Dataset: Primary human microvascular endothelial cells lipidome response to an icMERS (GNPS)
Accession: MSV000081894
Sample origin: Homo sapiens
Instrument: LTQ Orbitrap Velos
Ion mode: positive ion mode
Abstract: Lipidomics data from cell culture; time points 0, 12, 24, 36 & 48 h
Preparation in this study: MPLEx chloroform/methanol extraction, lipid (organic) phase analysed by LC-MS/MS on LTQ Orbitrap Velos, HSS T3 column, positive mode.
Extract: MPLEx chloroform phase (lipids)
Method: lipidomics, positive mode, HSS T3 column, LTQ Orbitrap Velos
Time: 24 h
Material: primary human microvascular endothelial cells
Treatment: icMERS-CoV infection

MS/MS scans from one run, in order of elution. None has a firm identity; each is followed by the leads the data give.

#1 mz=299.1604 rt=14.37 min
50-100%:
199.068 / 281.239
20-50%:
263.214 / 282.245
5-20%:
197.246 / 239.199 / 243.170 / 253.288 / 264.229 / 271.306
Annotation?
Composition C12H28O6P+; not identified further. This scan alone may not settle the call. Some main peaks are unassigned, so the spectrum may be mixed.

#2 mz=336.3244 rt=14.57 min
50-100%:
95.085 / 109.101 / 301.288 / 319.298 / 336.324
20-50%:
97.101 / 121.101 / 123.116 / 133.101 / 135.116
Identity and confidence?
A weak lead: FA 22:2 amide, C22H41NO, [M+H]+. Estimated probability 0.79.
Peak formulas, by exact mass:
- 95.085: C7H11+
- 97.101: C7H13+
- 109.101: C8H13+
- 121.101: C9H13+
- 123.116: C9H15+
- 133.101: C10H13+
- 135.116: C10H15+
- 301.288: C22H37+ loss of H2O + NH3
- 319.298: C22H39O+ loss of NH3
- 336.324: C22H42NO+ precursor

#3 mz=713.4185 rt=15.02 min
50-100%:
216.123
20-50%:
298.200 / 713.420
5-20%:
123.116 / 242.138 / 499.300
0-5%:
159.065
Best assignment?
Best ion formula, uncertain: C36H61N2O12+. Estimated probability 0.67.
Peak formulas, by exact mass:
- 123.116: C9H15+
- 159.065: C7H11O4+
- 216.123: C10H18NO4+
- 242.138: C12H20NO4+
- 298.200: C16H28NO4+
- 499.300: C25H43N2O8+
- 713.420: C36H61N2O12+ precursor

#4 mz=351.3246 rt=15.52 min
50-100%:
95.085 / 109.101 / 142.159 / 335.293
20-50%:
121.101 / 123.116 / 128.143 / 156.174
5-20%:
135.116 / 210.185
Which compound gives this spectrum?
Best ion formula, uncertain: C23H43O2+. Estimated probability 0.54.
Peak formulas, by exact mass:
- 95.085: C7H11+
- 109.101: C8H13+
- 121.101: C9H13+
- 123.116: C9H15+
- 135.116: C10H15+
- 335.293: C22H39O2+ loss of CH4

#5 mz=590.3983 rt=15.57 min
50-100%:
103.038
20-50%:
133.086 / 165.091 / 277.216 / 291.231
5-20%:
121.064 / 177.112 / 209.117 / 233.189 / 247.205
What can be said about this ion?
Small ions: 165.091 C10H13O2+, 133.086 C6H13O3+, 121.064 C8H9O+, 103.038 C4H7O3+. Commonly read as 133.086 (polyethylene glycol unit), though other structures fit. Ranked ion formulas (unconfirmed): C29H56N3O9+ (94% of fragment height).

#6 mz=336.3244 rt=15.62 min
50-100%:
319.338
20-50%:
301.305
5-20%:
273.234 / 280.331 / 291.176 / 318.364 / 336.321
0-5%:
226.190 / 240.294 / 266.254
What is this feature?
Composition C22H42NO+; not identified further. This scan alone may not settle the call. Some main peaks are unassigned, so the spectrum may be mixed.

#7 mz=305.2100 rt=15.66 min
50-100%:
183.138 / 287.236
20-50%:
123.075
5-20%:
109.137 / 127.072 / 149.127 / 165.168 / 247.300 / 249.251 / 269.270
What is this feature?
Composition C19H29O3+; not identified further. This scan alone may not settle the call.

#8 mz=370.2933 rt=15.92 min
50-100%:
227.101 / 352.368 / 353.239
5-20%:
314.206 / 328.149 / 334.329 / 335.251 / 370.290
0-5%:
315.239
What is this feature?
Composition C21H40NO4+; not identified further. This scan alone may not settle the call. Some main peaks are unassigned, so the spectrum may be mixed.

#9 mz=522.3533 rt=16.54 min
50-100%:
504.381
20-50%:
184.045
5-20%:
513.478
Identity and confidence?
Best ion formula, uncertain: C26H53NO7P+. Some main peaks are unassigned, so the spectrum may be mixed.

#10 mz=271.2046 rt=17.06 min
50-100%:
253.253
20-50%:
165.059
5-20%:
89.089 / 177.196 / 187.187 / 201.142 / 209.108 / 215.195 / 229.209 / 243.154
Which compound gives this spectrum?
Composition C19H27O+; not identified further. This scan alone may not settle the call. Some main peaks are unassigned, so the spectrum may be mixed.

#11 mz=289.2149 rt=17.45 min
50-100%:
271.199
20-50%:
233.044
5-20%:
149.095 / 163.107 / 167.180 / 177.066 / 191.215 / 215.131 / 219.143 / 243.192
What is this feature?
Likely formula C19H28O2 ([M+H]+, ion C19H29O2+). Some main peaks are unassigned, so the spectrum may be mixed.

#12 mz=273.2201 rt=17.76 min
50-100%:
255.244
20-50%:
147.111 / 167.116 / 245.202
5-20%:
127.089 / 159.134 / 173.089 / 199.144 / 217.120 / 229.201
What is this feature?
Composition C19H29O+; not identified further. This scan alone may not settle the call. Some main peaks are unassigned, so the spectrum may be mixed.

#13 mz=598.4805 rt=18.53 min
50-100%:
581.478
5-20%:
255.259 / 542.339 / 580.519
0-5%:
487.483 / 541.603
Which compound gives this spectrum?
Best ion formula, uncertain: C38H64NO4+. Estimated probability 0.59.
Peak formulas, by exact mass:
- 581.478: C38H63NO3+•

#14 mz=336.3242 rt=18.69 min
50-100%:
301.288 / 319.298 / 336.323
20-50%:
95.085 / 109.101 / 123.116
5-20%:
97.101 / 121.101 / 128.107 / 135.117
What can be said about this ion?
A weak lead: FA 22:2 amide, C22H41NO, [M+H]+. Estimated probability 0.81.
Peak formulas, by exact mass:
- 95.085: C7H11+
- 97.101: C7H13+
- 109.101: C8H13+
- 121.101: C9H13+
- 123.116: C9H15+
- 128.107: C7H14NO+
- 135.117: C10H15+
- 301.288: C22H37+ loss of H2O + NH3
- 319.298: C22H39O+ loss of NH3
- 336.323: C22H42NO+ precursor

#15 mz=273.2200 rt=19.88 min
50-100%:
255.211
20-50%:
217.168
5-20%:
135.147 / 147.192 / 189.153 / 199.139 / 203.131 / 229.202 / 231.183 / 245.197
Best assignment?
Composition C19H29O+; not identified further. This scan alone may not settle the call.

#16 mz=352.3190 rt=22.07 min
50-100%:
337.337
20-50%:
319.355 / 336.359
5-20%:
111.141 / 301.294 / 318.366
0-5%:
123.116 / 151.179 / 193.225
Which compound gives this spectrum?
Best ion formula, uncertain: C22H42NO2+. This scan alone may not settle the call. Some main peaks are unassigned, so the spectrum may be mixed.

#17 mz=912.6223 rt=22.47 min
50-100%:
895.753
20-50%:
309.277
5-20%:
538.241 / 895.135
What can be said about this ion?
Best ion formula, uncertain: C46H90NO16+. This scan alone may not settle the call. Some main peaks are unassigned, so the spectrum may be mixed.

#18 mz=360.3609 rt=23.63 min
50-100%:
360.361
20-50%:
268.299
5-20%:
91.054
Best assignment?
[M]+ of C25H46N; a weak lead is Cetalkonium, CCCCCCCCCCCCCCCC[N+](C)(C)Cc1ccccc1 or something close to it. Likely class: Benzene and substituted derivatives. Estimated probability 0.60.
Peak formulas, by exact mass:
- 91.054: C7H7+
- 268.299: C18H38N+ loss of C7H8
- 360.361: C25H46N+ precursor
Candidates, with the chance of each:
- Cetalkonium, CCCCCCCCCCCCCCCC[N+](C)(C)Cc1ccccc1 as [M]+: 0.60
- N-benzyl-7-methyl-N-(7-methyloctyl)octan-1-amine, CC(C)CCCCCCN(CCCCCCC(C)C)Cc1ccccc1 as [M+H]+: 0.05
- not listed: 0.35

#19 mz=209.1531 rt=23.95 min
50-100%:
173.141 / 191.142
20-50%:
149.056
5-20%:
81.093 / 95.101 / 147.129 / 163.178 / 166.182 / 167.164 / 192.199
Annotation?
Best ion formula, uncertain: C13H21O2+. Some main peaks are unassigned, so the spectrum may be mixed.

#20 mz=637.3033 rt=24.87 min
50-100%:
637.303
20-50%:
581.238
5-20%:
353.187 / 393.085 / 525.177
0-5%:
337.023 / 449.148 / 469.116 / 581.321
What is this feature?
Best ion formula, uncertain: C33H51O8P2+. This scan alone may not settle the call.

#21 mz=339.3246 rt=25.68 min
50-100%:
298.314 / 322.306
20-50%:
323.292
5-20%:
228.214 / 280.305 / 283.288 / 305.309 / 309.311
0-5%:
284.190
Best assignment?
Best ion formula, uncertain: C22H43O2+. Some main peaks are unassigned, so the spectrum may be mixed.

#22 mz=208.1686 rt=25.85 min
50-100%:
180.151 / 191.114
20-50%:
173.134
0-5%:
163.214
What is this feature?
Composition C13H22NO+; not identified further. This scan alone may not settle the call. Some main peaks are unassigned, so the spectrum may be mixed.

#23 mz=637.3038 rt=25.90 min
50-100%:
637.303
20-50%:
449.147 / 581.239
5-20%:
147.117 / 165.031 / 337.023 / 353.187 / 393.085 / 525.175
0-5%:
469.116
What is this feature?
Best ion formula, uncertain: C33H51O8P2+. Estimated probability 0.61.
Peak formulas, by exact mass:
- 147.117: C11H15+
- 165.031: C5H10O4P+
- 337.023: C11H15O8P2+
- 353.187: C19H30O4P+
- 393.085: C15H23O8P2+
- 449.147: C19H31O8P2+ loss of C14H20
- 469.116: C21H27O8P2+ loss of C12H24
- 581.239: C29H43O8P2+ loss of C4H8
- 637.303: C33H51O8P2+ precursor
Candidates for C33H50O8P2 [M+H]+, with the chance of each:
- CC(C)(C)c1ccc(OP2(=O)OCC3(CO2)COP(=O)(Oc2ccc(C(C)(C)C)cc2C(C)(C)C)OC3)c(C(C)(C)C)c1: 0.41
- not listed: 0.59

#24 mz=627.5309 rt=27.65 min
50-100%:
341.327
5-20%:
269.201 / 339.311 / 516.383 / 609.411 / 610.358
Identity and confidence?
Best ion formula, uncertain: C41H71O4+. This scan alone may not settle the call. Some main peaks are unassigned, so the spectrum may be mixed.

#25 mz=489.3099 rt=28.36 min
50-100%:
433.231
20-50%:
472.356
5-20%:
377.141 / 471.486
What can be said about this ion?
Composition C29H46O4P+; not identified further. This scan alone may not settle the call. Some main peaks are unassigned, so the spectrum may be mixed.

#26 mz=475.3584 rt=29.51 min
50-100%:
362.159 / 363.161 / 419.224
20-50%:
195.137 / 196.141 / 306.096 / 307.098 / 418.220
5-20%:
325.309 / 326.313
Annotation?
Not annotated.

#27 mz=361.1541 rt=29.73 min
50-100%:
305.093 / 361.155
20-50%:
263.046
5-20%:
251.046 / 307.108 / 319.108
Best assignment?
Losses from the precursor: C4H8 to 305.093. Ranked ion formulas (unconfirmed): C20H26O4P+ (89% of fragment height). If right, neutral C20H25O4P, [M+H]+. Under C20H26O4P+: fragments: 319.108 C17H20O4P+, 307.108 C16H20O4P+, 305.093 C16H18O4P+, 263.046 C13H12O4P+, 251.046 C12H12O4P+.

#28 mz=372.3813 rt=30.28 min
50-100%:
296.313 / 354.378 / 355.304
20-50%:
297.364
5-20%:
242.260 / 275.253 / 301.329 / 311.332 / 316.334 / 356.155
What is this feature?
Composition C23H50NO2+; not identified further. This scan alone may not settle the call.

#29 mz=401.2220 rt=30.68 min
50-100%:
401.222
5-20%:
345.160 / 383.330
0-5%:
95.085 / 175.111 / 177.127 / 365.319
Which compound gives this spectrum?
Losses from the precursor: C4H8 to 345.160. Small ions: 95.085 C7H11+.

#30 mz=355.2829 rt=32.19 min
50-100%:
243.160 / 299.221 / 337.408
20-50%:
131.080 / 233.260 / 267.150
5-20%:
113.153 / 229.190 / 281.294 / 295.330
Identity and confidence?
Losses from the precursor: C4H8 to 299.221. Small ions: 131.080 C5H11N2O2+.
